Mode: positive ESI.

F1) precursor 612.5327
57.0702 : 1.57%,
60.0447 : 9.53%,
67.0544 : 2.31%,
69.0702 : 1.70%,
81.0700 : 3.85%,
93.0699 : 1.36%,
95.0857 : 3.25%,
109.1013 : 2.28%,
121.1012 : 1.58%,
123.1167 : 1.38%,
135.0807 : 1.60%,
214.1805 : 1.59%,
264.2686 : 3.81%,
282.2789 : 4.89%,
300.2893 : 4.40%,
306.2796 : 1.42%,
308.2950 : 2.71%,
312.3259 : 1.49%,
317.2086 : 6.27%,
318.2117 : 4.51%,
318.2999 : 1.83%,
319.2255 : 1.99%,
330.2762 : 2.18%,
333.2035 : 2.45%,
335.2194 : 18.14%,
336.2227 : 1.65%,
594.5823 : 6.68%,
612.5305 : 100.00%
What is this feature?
Likely formula C38H71NO3 ([M+Na]+, ion C38H71NNaO3+). This ion alone may not settle the call. Confidence 0.85. Retention time: 517 s.
Peak formulas, by exact mass: 612.5305 precursor; 330.2762 C20H37NNaO+; 319.2255 C18H32NaO3+; 318.2999 C18H40NO3+; 317.2086 C18H30NaO3+; 312.3259 C20H42NO+; 308.2950 C20H38NO+; 306.2796 C20H36NO+; 300.2893 C18H38NO2+; 282.2789 C18H36NO+; 264.2686 C18H34N+; 214.1805 C12H24NO2+; 135.0807 C9H11O+; 123.1167 C9H15+; 109.1013 C8H13+; 95.0857 C7H11+; 93.0699 C7H9+; 81.0700 C6H9+; 69.0702 C5H9+; 67.0544 C5H7+; 60.0447 C2H6NO+; 57.0702 C4H9+

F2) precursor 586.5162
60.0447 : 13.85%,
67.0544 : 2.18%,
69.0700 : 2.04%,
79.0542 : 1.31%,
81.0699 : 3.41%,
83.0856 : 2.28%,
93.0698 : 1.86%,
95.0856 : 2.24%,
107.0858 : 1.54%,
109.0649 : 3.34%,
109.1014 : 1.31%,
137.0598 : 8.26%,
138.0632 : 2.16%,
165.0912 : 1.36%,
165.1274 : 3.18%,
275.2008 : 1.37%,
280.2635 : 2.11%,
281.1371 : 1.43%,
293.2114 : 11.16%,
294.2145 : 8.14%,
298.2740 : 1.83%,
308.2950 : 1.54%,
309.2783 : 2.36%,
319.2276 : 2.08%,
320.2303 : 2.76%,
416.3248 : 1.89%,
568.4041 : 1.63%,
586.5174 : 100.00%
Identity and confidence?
Likely formula C36H69NO3 ([M+Na]+, ion C36H69NNaO3+). This ion alone may not settle the call. Confidence 0.77. Retention time: 506 s.
Peak formulas, by exact mass: 586.5174 precursor; 309.2783 C20H37O2+; 308.2950 C20H38NO+; 298.2740 C18H36NO2+; 293.2114 C18H29O3+; 280.2635 C18H34NO+; 275.2008 C18H27O2+; 165.1274 C11H17O+; 165.0912 C10H13O2+; 137.0598 C8H9O2+; 109.1014 C8H13+; 109.0649 C7H9O+; 107.0858 C8H11+; 95.0856 C7H11+; 93.0698 C7H9+; 83.0856 C6H11+; 81.0699 C6H9+; 79.0542 C6H7+; 69.0700 C5H9+; 67.0544 C5H7+; 60.0447 C2H6NO+

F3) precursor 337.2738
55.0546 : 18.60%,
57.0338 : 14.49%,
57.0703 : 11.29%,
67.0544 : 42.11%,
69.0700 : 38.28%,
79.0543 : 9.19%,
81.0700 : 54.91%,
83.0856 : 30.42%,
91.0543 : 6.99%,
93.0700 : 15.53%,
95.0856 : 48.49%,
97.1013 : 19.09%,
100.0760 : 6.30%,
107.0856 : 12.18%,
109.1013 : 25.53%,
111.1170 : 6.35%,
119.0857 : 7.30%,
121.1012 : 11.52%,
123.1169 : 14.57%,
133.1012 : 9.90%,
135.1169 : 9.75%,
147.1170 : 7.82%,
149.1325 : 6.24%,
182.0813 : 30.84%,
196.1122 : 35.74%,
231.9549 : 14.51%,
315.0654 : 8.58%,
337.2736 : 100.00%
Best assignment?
A weak lead: MG 18:2, C21H38O4, [M+H-H2O]+. Confidence 0.68. Retention time: 511 s.
Peak formulas, by exact mass: 337.2736 precursor; 149.1325 C11H17+; 147.1170 C11H15+; 135.1169 C10H15+; 133.1012 C10H13+; 123.1169 C9H15+; 119.0857 C9H11+; 111.1170 C8H15+; 109.1013 C8H13+; 107.0856 C8H11+; 97.1013 C7H13+; 95.0856 C7H11+; 93.0700 C7H9+; 91.0543 C7H7+; 83.0856 C6H11+; 81.0700 C6H9+; 79.0543 C6H7+; 69.0700 C5H9+; 67.0544 C5H7+; 57.0703 C4H9+; 57.0338 C3H5O+; 55.0546 C4H7+

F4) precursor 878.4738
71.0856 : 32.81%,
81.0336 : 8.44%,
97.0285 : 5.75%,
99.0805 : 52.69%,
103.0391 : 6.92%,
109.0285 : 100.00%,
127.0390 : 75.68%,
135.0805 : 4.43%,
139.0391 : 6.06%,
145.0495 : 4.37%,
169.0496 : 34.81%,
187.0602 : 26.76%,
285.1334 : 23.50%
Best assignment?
Likely formula C42H68O18 ([M+NH4]+, ion C42H72NO18+). Confidence 0.82. Retention time: 512 s.
Peak formulas, by exact mass: 285.1334 C14H21O6+; 187.0602 C8H11O5+; 169.0496 C8H9O4+; 145.0495 C6H9O4+; 139.0391 C7H7O3+; 135.0805 C9H11O+; 127.0390 C6H7O3+; 109.0285 C6H5O2+; 103.0391 C4H7O3+; 99.0805 C6H11O+; 97.0285 C5H5O2+; 81.0336 C5H5O+; 71.0856 C5H11+

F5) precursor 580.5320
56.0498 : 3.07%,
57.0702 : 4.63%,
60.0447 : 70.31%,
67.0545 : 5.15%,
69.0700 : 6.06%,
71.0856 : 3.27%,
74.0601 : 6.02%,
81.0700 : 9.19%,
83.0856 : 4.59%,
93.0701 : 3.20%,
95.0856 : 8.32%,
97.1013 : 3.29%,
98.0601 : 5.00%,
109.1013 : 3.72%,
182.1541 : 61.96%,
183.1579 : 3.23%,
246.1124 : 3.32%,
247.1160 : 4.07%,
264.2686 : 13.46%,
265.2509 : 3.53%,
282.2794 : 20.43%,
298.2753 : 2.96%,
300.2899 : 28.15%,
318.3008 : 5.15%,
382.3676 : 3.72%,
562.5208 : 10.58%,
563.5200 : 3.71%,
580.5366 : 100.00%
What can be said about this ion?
Precursor loses H2O to 562.5208. Formula candidates: C36H70NO4+ 0.86. If right, neutral C36H69NO4, [M+H]+. Assuming C36H70NO4+: fragment formulas: 562.5208 C36H68NO3+, 382.3676 C24H48NO2+, 318.3008 C18H40NO3+, 300.2899 C18H38NO2+, 298.2753 C18H36NO2+, 282.2794 C18H36NO+, 264.2686 C18H34N+, 182.1541 C11H20NO+, 109.1013 C8H13+, 98.0601 C5H8NO+, 97.1013 C7H13+, 95.0856 C7H11+, 93.0701 C7H9+, 83.0856 C6H11+, 81.0700 C6H9+, 74.0601 C3H8NO+, 71.0856 C5H11+, 69.0700 C5H9+, 67.0545 C5H7+, 60.0447 C2H6NO+, 57.0702 C4H9+, 56.0498 C3H6N+. Retention time: 514 s.

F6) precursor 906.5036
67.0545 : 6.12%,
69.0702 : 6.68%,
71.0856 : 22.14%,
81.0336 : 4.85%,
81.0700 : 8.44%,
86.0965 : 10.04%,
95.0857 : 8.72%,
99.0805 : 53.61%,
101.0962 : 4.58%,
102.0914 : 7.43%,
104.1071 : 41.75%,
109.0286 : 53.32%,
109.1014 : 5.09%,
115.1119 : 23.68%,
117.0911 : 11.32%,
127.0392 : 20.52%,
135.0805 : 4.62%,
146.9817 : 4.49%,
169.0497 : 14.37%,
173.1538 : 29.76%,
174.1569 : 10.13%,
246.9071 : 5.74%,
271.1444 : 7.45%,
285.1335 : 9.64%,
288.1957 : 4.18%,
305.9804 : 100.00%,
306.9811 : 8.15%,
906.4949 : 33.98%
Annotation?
Ion formula probably C44H76NO18+. This scan alone may not settle the call. Confidence 0.76. Retention time: 516 s.
Peak formulas, by exact mass: 288.1957 C18H26NO2+; 285.1335 C14H21O6+; 173.1538 C10H21O2+; 169.0497 C8H9O4+; 135.0805 C9H11O+; 127.0392 C6H7O3+; 117.0911 C6H13O2+; 115.1119 C7H15O+; 109.1014 C8H13+; 109.0286 C6H5O2+; 101.0962 C6H13O+; 99.0805 C6H11O+; 95.0857 C7H11+; 81.0700 C6H9+; 81.0336 C5H5O+; 71.0856 C5H11+; 69.0702 C5H9+; 67.0545 C5H7+

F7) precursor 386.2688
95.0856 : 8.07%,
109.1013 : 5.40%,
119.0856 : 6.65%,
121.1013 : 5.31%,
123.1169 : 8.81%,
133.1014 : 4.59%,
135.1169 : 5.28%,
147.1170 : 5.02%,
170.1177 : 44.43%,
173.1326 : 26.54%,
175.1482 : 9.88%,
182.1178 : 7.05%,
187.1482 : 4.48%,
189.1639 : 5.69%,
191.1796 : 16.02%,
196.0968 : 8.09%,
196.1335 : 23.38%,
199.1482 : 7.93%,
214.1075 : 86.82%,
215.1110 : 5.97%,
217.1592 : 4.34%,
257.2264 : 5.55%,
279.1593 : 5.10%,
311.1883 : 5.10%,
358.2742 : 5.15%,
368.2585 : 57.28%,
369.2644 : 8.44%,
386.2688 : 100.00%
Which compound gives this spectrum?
Likely formula C24H35NO3 ([M+H]+, ion C24H36NO3+). Confidence 0.91. Retention time: 510 s.
Peak formulas, by exact mass: 386.2688 precursor; 368.2585 C24H34NO2+; 358.2742 C23H36NO2+; 257.2264 C19H29+; 217.1592 C15H21O+; 199.1482 C15H19+; 196.1335 C11H18NO2+; 196.0968 C10H14NO3+; 191.1796 C14H23+; 189.1639 C14H21+; 187.1482 C14H19+; 182.1178 C10H16NO2+; 175.1482 C13H19+; 173.1326 C13H17+; 170.1177 C9H16NO2+; 147.1170 C11H15+; 135.1169 C10H15+; 133.1014 C10H13+; 123.1169 C9H15+; 119.0856 C9H11+; 109.1013 C8H13+; 95.0856 C7H11+

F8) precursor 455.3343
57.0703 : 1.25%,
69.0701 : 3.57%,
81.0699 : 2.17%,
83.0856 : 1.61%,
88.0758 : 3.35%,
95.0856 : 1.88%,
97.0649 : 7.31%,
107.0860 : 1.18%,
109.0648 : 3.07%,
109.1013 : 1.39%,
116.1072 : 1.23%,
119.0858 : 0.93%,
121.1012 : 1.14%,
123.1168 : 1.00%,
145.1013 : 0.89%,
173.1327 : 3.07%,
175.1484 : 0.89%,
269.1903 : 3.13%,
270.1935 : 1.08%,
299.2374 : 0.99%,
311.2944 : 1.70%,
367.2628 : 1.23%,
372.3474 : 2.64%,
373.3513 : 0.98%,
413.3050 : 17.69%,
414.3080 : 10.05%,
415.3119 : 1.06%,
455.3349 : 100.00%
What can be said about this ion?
By mass alone: 173.1327 C13H17+, 145.1013 C11H13+, 123.1168 C9H15+, 119.0858 C9H11+, 116.1072 C6H14NO+, 109.1013 C8H13+, 109.0648 C7H9O+, 107.0860 C8H11+, 97.0649 C6H9O+, 95.0856 C7H11+, 88.0758 C4H10NO+, 83.0856 C6H11+, 81.0699 C6H9+, 69.0701 C5H9+, 57.0703 C4H9+. Retention time: 505 s.

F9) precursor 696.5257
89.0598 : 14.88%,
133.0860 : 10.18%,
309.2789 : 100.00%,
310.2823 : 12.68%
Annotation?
[M+NH4]+ of C36H70O11; a weak lead is CCCCCCCCC=CCCCCCCCC(=O)OCCOCCOCCOCCOCCOCCOCCOCCOCCO or something close to it. Class: Fatty Acyls. Confidence 0.65. Retention time: 506 s.
Candidates for C36H70O11 [M+NH4]+, with the chance of each: CCCCCCCCC=CCCCCCCCC(=O)OCCOCCOCCOCCOCCOCCOCCOCCOCCO: 0.65; not listed: 0.35
Peak formulas, by exact mass: 309.2789 C20H37O2+; 133.0860 C6H13O3+; 89.0598 C4H9O2+

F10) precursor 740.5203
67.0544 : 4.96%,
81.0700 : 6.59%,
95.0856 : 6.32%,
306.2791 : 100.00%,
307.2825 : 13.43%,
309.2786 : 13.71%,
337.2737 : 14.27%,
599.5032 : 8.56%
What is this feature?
[M+H]+ of C41H74NO8P; a weak lead is LNAPE 18:2/N-18:2, CCCCCC=CCC=CCCCCCCCC(=O)NCCOP(=O)(O)OCC(O)COC(=O)CCCCCCCC=CCC=CCCCCC or something close to it. Class: Glycerophospholipids. Confidence 0.61. Retention time: 508 s.
Candidates for C41H74NO8P [M+H]+, with the chance of each: LNAPE 18:2/N-18:2, CCCCCC=CCC=CCCCCCCCC(=O)NCCOP(=O)(O)OCC(O)COC(=O)CCCCCCCC=CCC=CCCCCC: 0.61; not listed: 0.39
Peak formulas, by exact mass: 599.5032 C39H67O4+; 337.2737 C21H37O3+; 309.2786 C20H37O2+; 306.2791 C20H36NO+; 95.0856 C7H11+; 81.0700 C6H9+; 67.0544 C5H7+

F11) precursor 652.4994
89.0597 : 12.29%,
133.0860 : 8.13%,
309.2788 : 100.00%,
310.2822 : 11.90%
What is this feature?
[M+NH4]+ of C34H66O10; a weak lead is CCCCCCCCC=CCCCCCCCC(=O)OCCOCCOCCOCCOCCOCCOCCOCCO or something close to it. Class: Fatty Acyls. Confidence 0.59. Retention time: 508 s.
Candidates for C34H66O10 [M+NH4]+, with the chance of each: CCCCCCCCC=CCCCCCCCC(=O)OCCOCCOCCOCCOCCOCCOCCOCCO: 0.59; not listed: 0.41
Peak formulas, by exact mass: 309.2788 C20H37O2+

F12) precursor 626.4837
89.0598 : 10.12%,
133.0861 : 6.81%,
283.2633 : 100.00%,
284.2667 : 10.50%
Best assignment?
[M+NH4]+ of C32H64O10; probably CCCCCCCCCCCCCCCC(=O)OCCOCCOCCOCCOCCOCCOCCOCCO or a near isomer. Class: Fatty Acyls. Confidence 0.79. Retention time: 499 s.
Candidates for C32H64O10 [M+NH4]+, with the chance of each: CCCCCCCCCCCCCCCC(=O)OCCOCCOCCOCCOCCOCCOCCOCCO: 0.79; not listed: 0.21
Peak formulas, by exact mass: 283.2633 C18H35O2+; 133.0861 C6H13O3+; 89.0598 C4H9O2+

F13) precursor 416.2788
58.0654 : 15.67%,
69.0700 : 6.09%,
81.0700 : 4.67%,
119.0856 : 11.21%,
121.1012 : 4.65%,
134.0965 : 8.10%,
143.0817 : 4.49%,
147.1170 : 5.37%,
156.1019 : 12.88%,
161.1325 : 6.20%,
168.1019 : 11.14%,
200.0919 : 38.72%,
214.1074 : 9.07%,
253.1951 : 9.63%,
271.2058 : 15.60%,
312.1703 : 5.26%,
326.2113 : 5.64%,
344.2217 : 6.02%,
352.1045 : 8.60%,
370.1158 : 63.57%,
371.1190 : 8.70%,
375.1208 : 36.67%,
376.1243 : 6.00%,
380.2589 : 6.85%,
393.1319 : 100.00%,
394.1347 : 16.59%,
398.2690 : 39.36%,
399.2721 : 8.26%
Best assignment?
Likely formula C25H37NO4 ([M+H]+, ion C25H38NO4+). Some main peaks are unassigned, so the spectrum may be mixed. Retention time: 512 s.

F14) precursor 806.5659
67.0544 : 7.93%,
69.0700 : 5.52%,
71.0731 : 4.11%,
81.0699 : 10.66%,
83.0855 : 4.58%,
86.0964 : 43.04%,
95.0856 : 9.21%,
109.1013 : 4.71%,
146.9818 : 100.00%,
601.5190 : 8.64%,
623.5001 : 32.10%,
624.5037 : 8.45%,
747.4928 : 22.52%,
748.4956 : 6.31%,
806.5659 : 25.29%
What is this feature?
Likely formula C44H82NO8P ([M+Na]+, ion C44H82NNaO8P+). Class: Glycerophospholipids. Confidence 0.84. Retention time: 503 s.
Peak formulas, by exact mass: 806.5659 precursor; 747.4928 C41H73NaO8P+; 146.9818 C2H5NaO4P+; 109.1013 C8H13+; 95.0856 C7H11+; 86.0964 C5H12N+; 83.0855 C6H11+; 81.0699 C6H9+; 69.0700 C5H9+; 67.0544 C5H7+

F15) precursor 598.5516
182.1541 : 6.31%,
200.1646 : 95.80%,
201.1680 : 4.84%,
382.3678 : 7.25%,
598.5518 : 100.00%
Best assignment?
Ion formula probably C35H72N3O4+. Confidence 0.50. Retention time: 499 s.
Peak formulas, by exact mass: 598.5518 precursor; 382.3678 C24H48NO2+; 200.1646 C11H22NO2+; 182.1541 C11H20NO+

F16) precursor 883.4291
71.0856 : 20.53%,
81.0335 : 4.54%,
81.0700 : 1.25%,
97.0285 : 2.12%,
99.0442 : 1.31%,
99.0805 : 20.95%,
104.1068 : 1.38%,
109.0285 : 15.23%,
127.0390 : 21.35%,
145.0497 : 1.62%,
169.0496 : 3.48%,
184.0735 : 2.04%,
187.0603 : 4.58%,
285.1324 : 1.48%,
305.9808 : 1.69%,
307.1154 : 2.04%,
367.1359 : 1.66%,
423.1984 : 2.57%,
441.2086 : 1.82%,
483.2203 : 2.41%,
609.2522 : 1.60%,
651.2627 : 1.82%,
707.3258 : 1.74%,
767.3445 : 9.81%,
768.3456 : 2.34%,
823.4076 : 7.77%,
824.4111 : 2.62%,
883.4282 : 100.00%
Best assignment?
Likely formula C42H68O18 ([M+Na]+, ion C42H68NaO18+). Confidence 0.78. Retention time: 512 s.
Peak formulas, by exact mass: 883.4282 precursor; 823.4076 C40H64NaO16+; 767.3445 C36H56NaO16+; 707.3258 C34H52NaO14+; 651.2627 C30H44NaO14+; 609.2522 C28H42NaO13+; 483.2203 C22H36NaO10+; 441.2086 C20H34NaO9+; 423.1984 C20H32NaO8+; 367.1359 C16H24NaO8+; 307.1154 C14H20NaO6+; 285.1324 C14H21O6+; 187.0603 C8H11O5+; 169.0496 C8H9O4+; 145.0497 C6H9O4+; 127.0390 C6H7O3+; 109.0285 C6H5O2+; 99.0805 C6H11O+; 99.0442 C5H7O2+; 97.0285 C5H5O2+; 81.0700 C6H9+; 81.0335 C5H5O+; 71.0856 C5H11+

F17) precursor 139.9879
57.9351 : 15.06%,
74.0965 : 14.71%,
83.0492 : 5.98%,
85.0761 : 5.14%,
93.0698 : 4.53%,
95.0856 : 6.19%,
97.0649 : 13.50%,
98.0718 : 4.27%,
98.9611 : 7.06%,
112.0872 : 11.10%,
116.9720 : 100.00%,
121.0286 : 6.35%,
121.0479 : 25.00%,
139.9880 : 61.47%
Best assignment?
Unknown. Retention time: 503 s.

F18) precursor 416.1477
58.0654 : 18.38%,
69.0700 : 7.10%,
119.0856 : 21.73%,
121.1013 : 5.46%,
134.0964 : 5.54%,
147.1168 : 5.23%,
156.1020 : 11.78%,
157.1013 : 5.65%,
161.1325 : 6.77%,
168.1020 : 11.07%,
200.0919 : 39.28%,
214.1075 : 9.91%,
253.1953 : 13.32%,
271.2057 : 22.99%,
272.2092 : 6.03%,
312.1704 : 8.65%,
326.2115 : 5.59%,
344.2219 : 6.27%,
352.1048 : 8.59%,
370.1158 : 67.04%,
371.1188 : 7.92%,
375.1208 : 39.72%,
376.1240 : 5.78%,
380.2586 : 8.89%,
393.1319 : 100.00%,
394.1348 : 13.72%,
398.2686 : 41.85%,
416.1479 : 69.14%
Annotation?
By mass alone: 161.1325 C12H17+, 157.1013 C12H13+, 156.1020 C8H14NO2+, 147.1168 C11H15+, 134.0964 C9H12N+, 119.0856 C9H11+, 69.0700 C5H9+, 58.0654 C3H8N+. Retention time: 510 s.

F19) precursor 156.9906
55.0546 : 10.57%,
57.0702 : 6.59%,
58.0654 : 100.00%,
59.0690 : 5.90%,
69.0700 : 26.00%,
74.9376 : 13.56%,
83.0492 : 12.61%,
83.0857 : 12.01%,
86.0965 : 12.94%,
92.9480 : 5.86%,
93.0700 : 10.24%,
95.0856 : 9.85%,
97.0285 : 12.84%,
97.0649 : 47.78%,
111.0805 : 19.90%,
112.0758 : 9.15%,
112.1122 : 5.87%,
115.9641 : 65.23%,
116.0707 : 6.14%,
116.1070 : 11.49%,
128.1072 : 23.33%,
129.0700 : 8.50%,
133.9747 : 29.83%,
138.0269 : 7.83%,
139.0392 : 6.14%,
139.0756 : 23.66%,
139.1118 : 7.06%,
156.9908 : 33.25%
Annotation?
No annotation. Retention time: 501 s.

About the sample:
Source: Alternaria
Mass spectrometer: Q Exactive
Preparation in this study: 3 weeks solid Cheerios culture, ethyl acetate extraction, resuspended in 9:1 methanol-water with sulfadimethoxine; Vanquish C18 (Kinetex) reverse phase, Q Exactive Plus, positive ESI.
Material: fungal culture extract
Method: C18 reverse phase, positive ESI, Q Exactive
Extract: ethyl acetate
Time: 3 weeks
Data set: Chemical and Genetic Fungal Diversity
Keywords: LCMS, ALTERNARIA
